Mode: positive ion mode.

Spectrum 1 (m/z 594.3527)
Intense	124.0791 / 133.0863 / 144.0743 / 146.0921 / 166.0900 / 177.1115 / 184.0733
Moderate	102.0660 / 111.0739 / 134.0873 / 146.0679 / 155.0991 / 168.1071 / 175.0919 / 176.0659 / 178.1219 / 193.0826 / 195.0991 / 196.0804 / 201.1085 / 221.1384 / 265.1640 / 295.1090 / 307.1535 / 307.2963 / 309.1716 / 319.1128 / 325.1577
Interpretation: No confident match or formula. RT 3.0 min.

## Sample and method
Species: Homo sapiens
Instrument: maXis
Method: organic extract, maXis
Material: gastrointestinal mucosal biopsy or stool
Data set: Human dataset
Tags: Human, Gastrointestinal tract
